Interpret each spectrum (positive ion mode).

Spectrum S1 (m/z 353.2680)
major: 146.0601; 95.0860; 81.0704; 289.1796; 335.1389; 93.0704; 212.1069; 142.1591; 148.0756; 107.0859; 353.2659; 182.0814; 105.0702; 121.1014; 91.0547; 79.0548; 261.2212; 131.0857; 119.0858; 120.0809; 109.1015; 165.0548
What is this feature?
Fragments with one fitting formula: 148.0756 C9H10NO+, 146.0601 C9H8NO+, 142.1591 C9H20N+, 131.0857 C10H11+, 121.1014 C9H13+, 120.0809 C8H10N+, 119.0858 C9H11+, 109.1015 C8H13+, 107.0859 C8H11+, 105.0702 C8H9+, 95.0860 C7H11+, 93.0704 C7H9+, 91.0547 C7H7+, 81.0704 C6H9+, 79.0548 C6H7+. No formula scored well. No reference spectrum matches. Observed at 716 s.

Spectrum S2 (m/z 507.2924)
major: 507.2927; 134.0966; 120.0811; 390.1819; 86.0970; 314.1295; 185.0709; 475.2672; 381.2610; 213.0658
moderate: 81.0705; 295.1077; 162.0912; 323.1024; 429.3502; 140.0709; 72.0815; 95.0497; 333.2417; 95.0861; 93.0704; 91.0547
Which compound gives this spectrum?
Precursor loses CH4O to 475.2672. Fragments with one fitting formula: 162.0912 C10H12NO+, 140.0709 C7H10NO2+, 134.0966 C9H12N+, 120.0811 C8H10N+, 95.0861 C7H11+, 95.0497 C6H7O+, 93.0704 C7H9+, 91.0547 C7H7+, 86.0970 C5H12N+. No formula scored well. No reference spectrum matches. Observed at 716 s.

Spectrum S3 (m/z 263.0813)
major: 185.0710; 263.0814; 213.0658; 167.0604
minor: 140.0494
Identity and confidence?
Ion formula C16H11N2O2+; adduct and structure open. Observed at 718 s.

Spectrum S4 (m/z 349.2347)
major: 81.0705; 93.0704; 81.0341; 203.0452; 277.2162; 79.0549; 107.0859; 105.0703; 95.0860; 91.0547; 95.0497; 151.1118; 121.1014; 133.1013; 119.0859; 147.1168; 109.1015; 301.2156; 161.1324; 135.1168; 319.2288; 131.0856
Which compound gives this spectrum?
Fragments with one fitting formula: 151.1118 C10H15O+, 147.1168 C11H15+, 135.1168 C10H15+, 133.1013 C10H13+, 131.0856 C10H11+, 121.1014 C9H13+, 119.0859 C9H11+, 109.1015 C8H13+, 107.0859 C8H11+, 105.0703 C8H9+, 95.0860 C7H11+, 95.0497 C6H7O+, 93.0704 C7H9+, 91.0547 C7H7+, 81.0705 C6H9+, 81.0341 C5H5O+. Ranked ion formulas (unconfirmed): C19H34NaO4+ (84% of fragment height). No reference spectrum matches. Observed at 719 s.

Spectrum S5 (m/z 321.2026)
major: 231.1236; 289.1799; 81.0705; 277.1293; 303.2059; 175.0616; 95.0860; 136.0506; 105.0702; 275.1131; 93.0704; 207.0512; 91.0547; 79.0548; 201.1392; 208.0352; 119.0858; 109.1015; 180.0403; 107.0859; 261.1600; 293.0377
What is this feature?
Fragments with one fitting formula: 119.0858 C9H11+, 109.1015 C8H13+, 107.0859 C8H11+, 105.0702 C8H9+, 95.0860 C7H11+, 93.0704 C7H9+, 91.0547 C7H7+, 81.0705 C6H9+, 79.0548 C6H7+. No formula scored well. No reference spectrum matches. Observed at 728 s.

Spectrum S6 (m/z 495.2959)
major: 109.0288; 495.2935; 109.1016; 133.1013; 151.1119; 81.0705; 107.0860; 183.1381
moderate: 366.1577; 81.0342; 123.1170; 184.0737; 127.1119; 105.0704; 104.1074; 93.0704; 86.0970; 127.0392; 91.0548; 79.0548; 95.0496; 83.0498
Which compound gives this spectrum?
Fragments with one fitting formula: 151.1119 C10H15O+, 133.1013 C10H13+, 127.1119 C8H15O+, 127.0392 C6H7O3+, 123.1170 C9H15+, 109.1016 C8H13+, 109.0288 C6H5O2+, 107.0860 C8H11+, 105.0704 C8H9+, 104.1074 C5H14NO+, 95.0496 C6H7O+, 93.0704 C7H9+, 91.0548 C7H7+, 86.0970 C5H12N+, 81.0705 C6H9+, 79.0548 C6H7+. No formula scored well. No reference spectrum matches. Observed at 732 s.

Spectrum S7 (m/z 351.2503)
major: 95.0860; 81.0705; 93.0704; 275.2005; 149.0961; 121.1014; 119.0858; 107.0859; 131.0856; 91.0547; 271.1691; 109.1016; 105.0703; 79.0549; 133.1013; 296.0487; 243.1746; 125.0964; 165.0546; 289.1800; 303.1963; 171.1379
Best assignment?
Fragments with one fitting formula: 171.1379 C10H19O2+, 149.0961 C10H13O+, 133.1013 C10H13+, 131.0856 C10H11+, 125.0964 C8H13O+, 121.1014 C9H13+, 119.0858 C9H11+, 109.1016 C8H13+, 107.0859 C8H11+, 105.0703 C8H9+, 95.0860 C7H11+, 93.0704 C7H9+, 91.0547 C7H7+, 81.0705 C6H9+, 79.0549 C6H7+. Ranked ion formulas (unconfirmed): C19H36NaO4+ (87% of fragment height). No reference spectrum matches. Observed at 734 s.

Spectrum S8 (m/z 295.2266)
major: 126.0552; 81.0705 [C6H9+]; 95.0860 [C7H11+]; 140.0706; 109.1015 [C8H13+]; 279.2316; 93.0704 [C7H9+]; 107.0859 [C8H11+]
moderate: 226.0168; 108.0447; 121.1013 [C9H13+]; 79.0549 [C6H7+]; 233.0379; 71.0863 [C5H11+]; 280.2353; 135.1169 [C10H15+]; 83.0862 [C6H11+]; 91.0547 [C7H7+]; 97.1016 [C7H13+]; 152.0343; 127.1120 [C8H15O+]; 123.1171 [C9H15+]
Annotation?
Ion formula C18H31O3+; adduct and structure open. Observed at 736 s.

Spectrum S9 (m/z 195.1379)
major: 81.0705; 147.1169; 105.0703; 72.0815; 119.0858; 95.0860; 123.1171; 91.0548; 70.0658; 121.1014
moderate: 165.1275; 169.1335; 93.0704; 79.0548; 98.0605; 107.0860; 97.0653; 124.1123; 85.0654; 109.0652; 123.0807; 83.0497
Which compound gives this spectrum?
Precursor loses CH2O to 165.1275. Fragments with one fitting formula: 165.1275 C11H17O+, 147.1169 C11H15+, 124.1123 C8H14N+, 123.1171 C9H15+, 123.0807 C8H11O+, 121.1014 C9H13+, 119.0858 C9H11+, 109.0652 C7H9O+, 107.0860 C8H11+, 105.0703 C8H9+, 97.0653 C6H9O+, 95.0860 C7H11+, 93.0704 C7H9+, 91.0548 C7H7+, 85.0654 C5H9O+, 83.0497 C5H7O+, 81.0705 C6H9+, 79.0548 C6H7+. No formula scored well. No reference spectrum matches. Observed at 739 s.

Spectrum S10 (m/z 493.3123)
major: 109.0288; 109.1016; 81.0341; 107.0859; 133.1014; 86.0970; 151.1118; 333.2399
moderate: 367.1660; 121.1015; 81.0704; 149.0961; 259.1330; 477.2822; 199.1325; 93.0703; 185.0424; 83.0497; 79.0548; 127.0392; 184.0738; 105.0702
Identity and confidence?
Fragments with one fitting formula: 151.1118 C10H15O+, 149.0961 C10H13O+, 133.1014 C10H13+, 127.0392 C6H7O3+, 121.1015 C9H13+, 109.1016 C8H13+, 109.0288 C6H5O2+, 107.0859 C8H11+, 105.0702 C8H9+, 93.0703 C7H9+, 86.0970 C5H12N+, 83.0497 C5H7O+, 81.0704 C6H9+, 81.0341 C5H5O+, 79.0548 C6H7+. Ranked ion formulas (unconfirmed): C23H45N2O9+ (87% of fragment height); C24H49N2O4S2+ (91% of fragment height). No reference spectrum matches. Observed at 739 s.

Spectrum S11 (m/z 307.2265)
major: 277.2160 [C18H29O2+ loss of CH2O]; 81.0704 [C6H9+]; 95.0860 [C7H11+]; 93.0703 [C7H9+]; 107.0859 [C8H11+]; 79.0548 [C6H7+]; 165.1274 [C11H17O+]; 135.1168 [C10H15+]; 91.0547 [C7H7+]; 121.1013 [C9H13+]; 105.0702 [C8H9+]; 109.1015 [C8H13+]; 151.1117 [C10H15O+]; 85.1017 [C6H13+]; 113.0963 [C7H13O+]; 71.0862 [C5H11+]
moderate: 133.1012 [C10H13+]; 123.0806 [C8H11O+]; 119.0857 [C9H11+]; 97.1016 [C7H13+]; 147.1168 [C11H15+]; 125.0962 [C8H13O+]
Annotation?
A weak lead: MG 16:3, C19H32O4, [M+H-H2O]+. Observed at 739 s.

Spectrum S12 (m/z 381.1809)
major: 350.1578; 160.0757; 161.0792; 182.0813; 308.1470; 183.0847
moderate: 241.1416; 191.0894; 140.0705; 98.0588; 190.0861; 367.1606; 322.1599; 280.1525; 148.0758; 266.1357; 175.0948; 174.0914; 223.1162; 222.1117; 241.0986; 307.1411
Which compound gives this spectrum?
Tentative composition C22H25N2O4+. Observed at 742 s.

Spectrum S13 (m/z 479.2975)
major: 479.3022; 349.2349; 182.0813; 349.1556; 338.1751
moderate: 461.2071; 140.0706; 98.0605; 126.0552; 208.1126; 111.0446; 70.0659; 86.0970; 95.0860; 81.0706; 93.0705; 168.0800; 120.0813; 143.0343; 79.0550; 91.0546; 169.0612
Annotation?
Fragments with one fitting formula: 169.0612 C7H9N2O3+, 143.0343 C6H7O4+, 140.0706 C7H10NO2+, 126.0552 C6H8NO2+, 120.0813 C8H10N+, 111.0446 C6H7O2+, 98.0605 C5H8NO+, 95.0860 C7H11+, 93.0705 C7H9+, 91.0546 C7H7+, 86.0970 C5H12N+. No formula scored well. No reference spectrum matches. Observed at 742 s.

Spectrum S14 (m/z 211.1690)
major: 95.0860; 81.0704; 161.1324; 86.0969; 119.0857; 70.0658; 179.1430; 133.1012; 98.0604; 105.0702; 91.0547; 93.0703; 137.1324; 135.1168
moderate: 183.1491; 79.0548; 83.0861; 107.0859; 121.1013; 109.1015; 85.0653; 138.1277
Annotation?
Precursor loses CH4O to 179.1430. Fragments with one fitting formula: 138.1277 C9H16N+, 137.1324 C10H17+, 135.1168 C10H15+, 121.1013 C9H13+, 109.1015 C8H13+, 107.0859 C8H11+, 95.0860 C7H11+, 93.0703 C7H9+, 85.0653 C5H9O+, 83.0861 C6H11+, 81.0704 C6H9+, 79.0548 C6H7+. No formula scored well. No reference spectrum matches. Observed at 744 s.

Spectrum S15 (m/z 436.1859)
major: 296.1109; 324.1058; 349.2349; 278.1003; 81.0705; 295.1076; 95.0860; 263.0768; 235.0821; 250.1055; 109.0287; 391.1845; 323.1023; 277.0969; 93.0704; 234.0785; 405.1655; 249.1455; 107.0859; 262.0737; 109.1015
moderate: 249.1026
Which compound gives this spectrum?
Fragments with one fitting formula: 109.1015 C8H13+, 109.0287 C6H5O2+, 107.0859 C8H11+, 95.0860 C7H11+, 93.0704 C7H9+, 81.0705 C6H9+. No formula scored well. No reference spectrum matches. Observed at 745 s.

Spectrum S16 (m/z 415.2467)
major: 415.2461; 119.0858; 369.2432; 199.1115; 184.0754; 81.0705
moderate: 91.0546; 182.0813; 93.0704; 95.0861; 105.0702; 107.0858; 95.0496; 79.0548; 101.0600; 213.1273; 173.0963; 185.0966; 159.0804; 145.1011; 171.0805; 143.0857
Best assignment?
Fragments with one fitting formula: 159.0804 C11H11O+, 145.1011 C11H13+, 143.0857 C11H11+, 119.0858 C9H11+, 107.0858 C8H11+, 105.0702 C8H9+, 101.0600 C5H9O2+, 95.0861 C7H11+, 95.0496 C6H7O+, 93.0704 C7H9+, 91.0546 C7H7+, 81.0705 C6H9+, 79.0548 C6H7+. No formula scored well. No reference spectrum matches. Observed at 747 s.

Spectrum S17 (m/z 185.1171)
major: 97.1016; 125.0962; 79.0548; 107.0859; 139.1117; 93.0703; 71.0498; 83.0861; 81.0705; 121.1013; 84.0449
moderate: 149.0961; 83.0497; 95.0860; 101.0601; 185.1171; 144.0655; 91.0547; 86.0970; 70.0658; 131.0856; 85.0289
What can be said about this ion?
Precursor loses 2 H2O to 149.0961, CH2O2 to 139.1117, C2H4O2 to 125.0962, CH2O2 + H2O to 121.1013. Fragments with one fitting formula: 139.1117 C9H15O+, 125.0962 C8H13O+, 121.1013 C9H13+, 107.0859 C8H11+, 101.0601 C5H9O2+, 97.1016 C7H13+, 95.0860 C7H11+, 93.0703 C7H9+, 85.0289 C4H5O2+, 83.0861 C6H11+, 83.0497 C5H7O+, 81.0705 C6H9+, 79.0548 C6H7+. No formula scored well. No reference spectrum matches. Observed at 748 s.

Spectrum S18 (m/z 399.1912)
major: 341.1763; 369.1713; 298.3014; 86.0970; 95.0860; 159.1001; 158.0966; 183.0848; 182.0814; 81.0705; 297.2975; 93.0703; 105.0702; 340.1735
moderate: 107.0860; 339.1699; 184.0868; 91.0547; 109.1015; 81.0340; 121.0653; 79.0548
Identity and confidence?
Precursor loses C2H4O2 to 339.1699. Fragments with one fitting formula: 158.0966 C11H12N+, 121.0653 C8H9O+, 109.1015 C8H13+, 107.0860 C8H11+, 105.0702 C8H9+, 95.0860 C7H11+, 93.0703 C7H9+, 91.0547 C7H7+, 86.0970 C5H12N+, 81.0705 C6H9+, 81.0340 C5H5O+, 79.0548 C6H7+. No formula scored well. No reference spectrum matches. Observed at 749 s.

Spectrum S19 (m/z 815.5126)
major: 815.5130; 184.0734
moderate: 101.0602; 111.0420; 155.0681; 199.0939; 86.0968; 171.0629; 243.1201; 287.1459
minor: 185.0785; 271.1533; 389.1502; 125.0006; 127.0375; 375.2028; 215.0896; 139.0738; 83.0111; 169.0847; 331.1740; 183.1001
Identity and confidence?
Fragments with one fitting formula: 101.0602 C5H9O2+, 86.0968 C5H12N+. No formula scored well. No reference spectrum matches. Observed at 753 s.

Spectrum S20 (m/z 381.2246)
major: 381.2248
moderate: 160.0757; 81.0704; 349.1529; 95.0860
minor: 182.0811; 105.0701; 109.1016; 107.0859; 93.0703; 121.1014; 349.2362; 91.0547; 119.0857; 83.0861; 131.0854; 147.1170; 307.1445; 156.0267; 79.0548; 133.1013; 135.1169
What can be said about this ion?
Fragments with one fitting formula: 160.0757 C10H10NO+, 147.1170 C11H15+, 135.1169 C10H15+, 133.1013 C10H13+, 131.0854 C10H11+, 121.1014 C9H13+, 119.0857 C9H11+, 109.1016 C8H13+, 107.0859 C8H11+, 105.0701 C8H9+, 95.0860 C7H11+, 93.0703 C7H9+, 91.0547 C7H7+, 83.0861 C6H11+, 81.0704 C6H9+, 79.0548 C6H7+. No formula scored well. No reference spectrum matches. Observed at 754 s.

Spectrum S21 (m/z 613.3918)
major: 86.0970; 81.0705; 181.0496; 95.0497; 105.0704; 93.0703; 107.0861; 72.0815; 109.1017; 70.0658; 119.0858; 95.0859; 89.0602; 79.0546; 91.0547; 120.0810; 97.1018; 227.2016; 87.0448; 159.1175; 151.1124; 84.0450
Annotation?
Fragments with one fitting formula: 159.1175 C12H15+, 151.1124 C10H15O+, 120.0810 C8H10N+, 119.0858 C9H11+, 109.1017 C8H13+, 107.0861 C8H11+, 105.0704 C8H9+, 97.1018 C7H13+, 95.0859 C7H11+, 95.0497 C6H7O+, 93.0703 C7H9+, 91.0547 C7H7+, 89.0602 C4H9O2+, 86.0970 C5H12N+, 84.0450 C4H6NO+, 81.0705 C6H9+, 79.0546 C6H7+. No formula scored well. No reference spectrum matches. Observed at 757 s.

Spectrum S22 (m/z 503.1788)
major: 388.1392 [C20H22NO7+]; 503.1775 [precursor]; 89.0603; 133.0860
moderate: 182.0813 [C9H12NO3+]; 229.0708 [C10H13O6+]; 182.0578 [C10H9NNaO+]; 81.0702 [C6H9+]; 86.0971 [C5H12N+]; 95.0859 [C7H11+]; 121.0656 [C8H9O+]; 140.0706 [C7H10NO2+]; 204.0636 [C9H11NNaO3+]; 87.0446 [C4H7O2+]; 91.0548 [C7H7+]; 387.1313 [C21H20N2NaO4+]; 93.0707 [C7H9+]
minor: 371.2567; 95.0496 [C6H7O+]; 109.1015; 119.0858; 177.1119
Which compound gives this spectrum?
Tentative composition C26H28N2NaO7+. Another ion of the same compound would help confirm this. Observed at 759 s.

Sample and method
Mass spectrometer: Q Exactive
Run details: extract: methanol; run type: medium control
Title: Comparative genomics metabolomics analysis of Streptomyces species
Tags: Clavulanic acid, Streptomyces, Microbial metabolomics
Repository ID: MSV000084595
